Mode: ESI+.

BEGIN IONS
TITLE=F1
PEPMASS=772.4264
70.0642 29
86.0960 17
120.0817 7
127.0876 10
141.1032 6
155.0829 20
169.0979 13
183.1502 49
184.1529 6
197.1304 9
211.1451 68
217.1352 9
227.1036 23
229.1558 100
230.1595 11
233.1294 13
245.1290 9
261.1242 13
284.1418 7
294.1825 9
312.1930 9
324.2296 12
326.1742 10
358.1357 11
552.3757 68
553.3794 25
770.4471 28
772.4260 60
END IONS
Small ions: 141.1032 C7H13N2O+, 127.0876 C6H11N2O+, 86.0960 C5H12N+. No confident formula. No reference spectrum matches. It comes off at 6.0 min.

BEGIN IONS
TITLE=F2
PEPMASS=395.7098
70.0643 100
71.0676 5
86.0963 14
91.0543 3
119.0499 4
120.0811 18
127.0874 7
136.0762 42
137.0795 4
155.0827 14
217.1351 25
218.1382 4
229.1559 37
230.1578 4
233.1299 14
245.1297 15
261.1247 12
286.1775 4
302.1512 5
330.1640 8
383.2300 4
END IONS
Small ions: 136.0762 C8H10NO+, 127.0874 C6H11N2O+, 86.0963 C5H12N+, 70.0643 C4H8N+. No confident formula. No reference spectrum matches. It comes off at 6.0 min.

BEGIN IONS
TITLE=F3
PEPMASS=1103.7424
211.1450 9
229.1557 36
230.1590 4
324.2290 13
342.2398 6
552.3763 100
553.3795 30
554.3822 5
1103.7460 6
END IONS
The ion is C56H99N10O12+. Much of the strong signal is not assigned to this ion. It comes off at 6.0 min.

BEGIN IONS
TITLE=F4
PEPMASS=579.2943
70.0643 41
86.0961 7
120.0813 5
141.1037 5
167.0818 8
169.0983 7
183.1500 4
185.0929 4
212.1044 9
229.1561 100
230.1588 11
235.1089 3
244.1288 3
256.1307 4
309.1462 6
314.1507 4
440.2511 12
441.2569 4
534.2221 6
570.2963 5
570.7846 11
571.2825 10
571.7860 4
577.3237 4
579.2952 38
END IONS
Small ions: 86.0961 C5H12N+, 70.0643 C4H8N+. No confident formula. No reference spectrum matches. It comes off at 6.1 min.

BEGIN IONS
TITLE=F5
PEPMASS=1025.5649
70.0641 4
169.1345 11 C9H17N2O+
197.1293 18 C10H17N2O2+
229.1193 3
245.1299 5 C14H17N2O2+
294.1815 6 C15H24N3O3+
342.1824 8 C19H24N3O3+
344.1827 17
358.2134 5 C20H28N3O3+
413.2554 4
427.2716 4
441.2513 8
454.2293 7
455.2658 13
456.2701 4
472.2415 6
486.2723 7
526.3394 4
554.3347 11
555.3377 6
583.3248 24
584.3277 8
654.3987 6
682.3929 25
683.3957 10
926.4981 8 C45H68N9O12+ loss of C5H9NO
927.5013 4
1025.5682 100 C50H77N10O13+ (precursor)
END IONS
Tentative composition C50H77N10O13+. Confidence 0.52. It comes off at 6.1 min.

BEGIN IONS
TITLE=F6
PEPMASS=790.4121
70.0643 13 C4H8N+
120.0811 13
127.0871 3 C6H11N2O+
136.0762 11 C8H10NO+
155.0822 16 C7H11N2O2+
183.1500 3
211.1457 3 C11H19N2O2+
217.1347 8 C13H17N2O+
229.1557 74
230.1587 9
233.1293 20 C13H17N2O2+
245.1295 10 C14H17N2O2+
252.1349 4 C12H18N3O3+
261.1244 22 C14H17N2O3+
262.1276 3
270.1461 4
286.1770 33
287.1802 4
337.2242 5
383.2297 53
384.2327 11
390.1819 6 C23H24N3O3+
408.1925 5
505.2460 3
530.2977 5
552.3761 10
553.3794 3
790.4155 100 C41H56N7O9+ (precursor)
END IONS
Likely CCC(C)C(NC(=O)C1CCCN1C(=O)CNC(=O)C1CCCN1C(=O)C(Cc1ccccc1)NC(=O)C1CCCN1C(=O)C(N)Cc1ccc(O)cc1)C(=O)O or a close isomer (C41H55N7O9, [M+H]+). Confidence 0.73. It comes off at 6.2 min.
Possible structures for C41H55N7O9 [M+H]+ (probability): 73% CCC(C)C(NC(=O)C1CCCN1C(=O)CNC(=O)C1CCCN1C(=O)C(Cc1ccccc1)NC(=O)C1CCCN1C(=O)C(N)Cc1ccc(O)cc1)C(=O)O; 27% not listed

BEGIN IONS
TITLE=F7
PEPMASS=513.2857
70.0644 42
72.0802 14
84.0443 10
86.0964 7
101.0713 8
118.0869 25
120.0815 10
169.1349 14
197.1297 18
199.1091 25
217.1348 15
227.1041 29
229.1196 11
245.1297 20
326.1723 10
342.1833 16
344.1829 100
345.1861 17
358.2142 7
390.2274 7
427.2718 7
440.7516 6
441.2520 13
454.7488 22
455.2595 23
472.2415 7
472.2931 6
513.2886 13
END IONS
Small ions: 169.1349 C9H17N2O+, 118.0869 C5H12NO2+, 101.0713 C4H9N2O+, 86.0964 C5H12N+, 84.0443 C4H6NO+, 72.0802 C4H10N+, 70.0644 C4H8N+. No confident formula. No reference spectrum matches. It comes off at 6.2 min.

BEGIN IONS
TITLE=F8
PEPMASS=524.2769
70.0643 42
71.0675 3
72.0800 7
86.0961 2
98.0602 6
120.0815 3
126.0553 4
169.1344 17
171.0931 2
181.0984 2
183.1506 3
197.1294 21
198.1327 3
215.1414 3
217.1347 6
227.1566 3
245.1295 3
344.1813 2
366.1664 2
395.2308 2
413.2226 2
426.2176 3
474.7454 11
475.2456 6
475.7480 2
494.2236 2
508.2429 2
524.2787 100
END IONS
Small ions: 169.1344 C9H17N2O+, 86.0961 C5H12N+, 72.0800 C4H10N+, 70.0643 C4H8N+. No confident formula. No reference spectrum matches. It comes off at 6.2 min.

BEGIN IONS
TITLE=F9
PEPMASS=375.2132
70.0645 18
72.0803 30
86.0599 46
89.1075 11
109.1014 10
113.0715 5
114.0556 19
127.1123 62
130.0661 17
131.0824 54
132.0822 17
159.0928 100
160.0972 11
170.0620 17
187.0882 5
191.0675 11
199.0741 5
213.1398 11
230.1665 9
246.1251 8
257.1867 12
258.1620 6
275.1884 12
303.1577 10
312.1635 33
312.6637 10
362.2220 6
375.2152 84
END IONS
Small ions: 130.0661 C9H8N+, 127.1123 C8H15O+, 114.0556 C5H8NO2+, 113.0715 C5H9N2O+, 109.1014 C8H13+, 89.1075 C4H13N2+, 86.0599 C4H8NO+, 72.0803 C4H10N+, 70.0645 C4H8N+. Formula candidates: C17H31N2O7+, score 0.27. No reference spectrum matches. It comes off at 6.2 min.

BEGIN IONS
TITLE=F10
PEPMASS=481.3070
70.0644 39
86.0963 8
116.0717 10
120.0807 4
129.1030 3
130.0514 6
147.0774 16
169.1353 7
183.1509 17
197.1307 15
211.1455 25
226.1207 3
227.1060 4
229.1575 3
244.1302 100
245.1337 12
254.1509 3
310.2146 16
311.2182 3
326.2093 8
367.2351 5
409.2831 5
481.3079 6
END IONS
Small ions: 116.0717 C5H10NO2+, 86.0963 C5H12N+, 70.0644 C4H8N+. No confident formula. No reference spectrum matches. It comes off at 6.2 min.

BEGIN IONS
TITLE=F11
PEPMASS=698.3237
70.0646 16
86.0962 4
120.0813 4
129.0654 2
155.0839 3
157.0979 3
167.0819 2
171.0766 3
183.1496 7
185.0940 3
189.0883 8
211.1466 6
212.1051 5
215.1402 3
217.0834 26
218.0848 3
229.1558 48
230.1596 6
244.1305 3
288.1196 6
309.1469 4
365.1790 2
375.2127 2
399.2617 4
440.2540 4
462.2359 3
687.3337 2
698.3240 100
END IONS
Small ions: 171.0766 C7H11N2O3+, 86.0962 C5H12N+, 70.0646 C4H8N+. No confident formula. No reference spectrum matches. It comes off at 6.3 min.

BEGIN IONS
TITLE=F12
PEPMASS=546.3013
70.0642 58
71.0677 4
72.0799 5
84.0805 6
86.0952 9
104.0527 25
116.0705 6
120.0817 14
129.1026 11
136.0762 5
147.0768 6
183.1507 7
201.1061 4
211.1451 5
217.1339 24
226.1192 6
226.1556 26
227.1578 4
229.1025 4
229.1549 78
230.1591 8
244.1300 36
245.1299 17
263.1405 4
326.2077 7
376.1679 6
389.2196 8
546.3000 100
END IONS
Small ions: 147.0768 C5H11N2O3+, 116.0705 C5H10NO2+, 84.0805 C5H10N+, 72.0799 C4H10N+. No confident formula. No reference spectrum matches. It comes off at 6.3 min.

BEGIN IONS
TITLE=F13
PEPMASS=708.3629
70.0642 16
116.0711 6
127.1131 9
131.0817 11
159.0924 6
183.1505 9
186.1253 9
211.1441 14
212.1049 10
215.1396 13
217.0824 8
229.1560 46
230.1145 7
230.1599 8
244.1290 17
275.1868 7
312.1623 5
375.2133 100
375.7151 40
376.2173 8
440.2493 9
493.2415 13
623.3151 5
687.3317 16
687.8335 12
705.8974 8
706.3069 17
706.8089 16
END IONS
Small ions: 131.0817 C5H11N2O2+, 116.0711 C5H10NO2+. No confident formula. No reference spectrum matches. It comes off at 6.3 min.

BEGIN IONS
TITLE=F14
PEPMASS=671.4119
70.0643 30 C4H8N+
72.0802 6 C4H10N+
86.0962 5 C5H12N+
98.0603 5 C5H8NO+
120.0811 24
126.0557 14 C6H8NO2+
167.1185 5 C9H15N2O+
171.1499 9 C9H19N2O+
195.1135 10 C10H15N2O2+
199.1447 6 C10H19N2O2+
211.1448 6 C11H19N2O2+
217.1339 33 C13H17N2O+
218.1394 4
229.1550 6
245.1296 36 C14H17N2O2+
246.1330 4
263.1404 5 C14H19N2O3+
279.1705 20 C15H23N2O3+
342.1845 13
343.1877 4
360.1920 12 C19H26N3O4+
376.2235 33 C20H30N3O4+
377.2275 7
473.2760 100 C25H37N4O5+
474.2792 30
475.2828 5
669.3986 11
671.4118 57 C35H55N6O7+ (precursor)
END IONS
Tentatively CC(C)CC(NC(=O)C(Cc1ccccc1)NC(=O)C1CCCN1C(=O)C1CCCN1C(=O)C(NC(=O)C(N)C(C)C)C(C)C)C(=O)O or a related isomer (C35H54N6O7, [M+H]+). Confidence 0.56. It comes off at 6.3 min.
Possible structures for C35H54N6O7 [M+H]+ (probability): 56% CC(C)CC(NC(=O)C(Cc1ccccc1)NC(=O)C1CCCN1C(=O)C1CCCN1C(=O)C(NC(=O)C(N)C(C)C)C(C)C)C(=O)O; 5% CCC(C)C(NC(=O)C(Cc1ccccc1)NC(=O)C1CCCN1C(=O)C1CCCN1C(=O)C(NC(=O)C(N)C(C)C)C(C)C)C(=O)O (in silico); 39% not listed

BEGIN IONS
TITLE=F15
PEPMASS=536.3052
70.0645 50 C4H8N+
72.0811 3
86.0965 7 C5H12N+
98.0603 3
110.0719 3
116.0711 7 C5H10NO2+
120.0817 5
126.0560 5 C6H8NO2+
155.0832 4
183.1138 5 C9H15N2O2+
183.1504 10
195.1139 4 C10H15N2O2+
211.1451 4
217.1197 17 C9H17N2O4+
229.1565 48
230.1595 6
308.1620 5 C15H22N3O4+
326.2090 100 C16H28N3O4+
327.2126 15
END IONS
Tentative composition C26H42N5O7+. Confidence 0.66. It comes off at 6.4 min.

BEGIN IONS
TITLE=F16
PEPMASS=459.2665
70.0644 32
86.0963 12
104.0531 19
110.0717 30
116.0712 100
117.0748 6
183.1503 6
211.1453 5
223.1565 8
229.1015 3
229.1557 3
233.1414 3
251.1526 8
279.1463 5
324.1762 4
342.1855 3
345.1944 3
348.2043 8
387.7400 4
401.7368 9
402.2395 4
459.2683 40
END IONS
Small ions: 116.0712 C5H10NO2+, 86.0963 C5H12N+, 70.0644 C4H8N+. No confident formula. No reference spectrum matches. It comes off at 6.4 min.

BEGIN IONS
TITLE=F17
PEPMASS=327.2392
70.0640 27
93.0695 4 C7H9+
112.0881 8 C5H10N3+
115.0879 6 C5H11N2O+
116.0711 21 C5H10NO2+
130.0989 5
135.1172 6 C10H15+
158.0931 16 C6H12N3O2+
175.1206 13
268.1919 5 C15H26NO3+ loss of CH5N3
310.2117 5 C16H28N3O3+ loss of NH3
327.2406 100 C16H31N4O3+ (precursor)
END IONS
Likely formula C16H30N4O3 ([M+H]+, ion C16H31N4O3+). Confidence 0.98. It comes off at 6.4 min.

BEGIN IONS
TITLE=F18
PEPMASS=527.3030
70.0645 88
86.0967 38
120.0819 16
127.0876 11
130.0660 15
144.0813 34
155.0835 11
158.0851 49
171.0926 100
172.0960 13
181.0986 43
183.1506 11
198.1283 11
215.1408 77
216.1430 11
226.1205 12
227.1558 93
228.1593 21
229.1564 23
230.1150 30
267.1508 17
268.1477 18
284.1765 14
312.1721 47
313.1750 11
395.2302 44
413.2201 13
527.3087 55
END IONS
Small ions: 144.0813 C10H10N+, 130.0660 C9H8N+, 127.0876 C6H11N2O+, 86.0967 C5H12N+, 70.0645 C4H8N+. No confident formula. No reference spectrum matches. It comes off at 6.4 min.

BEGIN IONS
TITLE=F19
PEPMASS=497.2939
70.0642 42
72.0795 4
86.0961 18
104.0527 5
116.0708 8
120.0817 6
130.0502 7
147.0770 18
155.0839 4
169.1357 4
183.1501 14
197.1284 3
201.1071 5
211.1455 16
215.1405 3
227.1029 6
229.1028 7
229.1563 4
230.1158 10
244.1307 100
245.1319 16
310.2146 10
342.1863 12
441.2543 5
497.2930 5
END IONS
Small ions: 130.0502 C5H8NO3+, 116.0708 C5H10NO2+, 86.0961 C5H12N+. No confident formula. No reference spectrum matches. It comes off at 6.4 min.

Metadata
Source: Burkholderia
Mass spectrometer: impact
Preparation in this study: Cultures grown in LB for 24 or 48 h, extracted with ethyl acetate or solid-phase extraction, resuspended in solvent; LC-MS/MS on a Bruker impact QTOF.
Sample metadata: extract: solid-phase extraction; medium: LB; strain: Burkholderia thailandensis E264; time: 24 h
Study: Burkholderia trimethoprim LB
Tags: Burkholderia, Trimethoprim
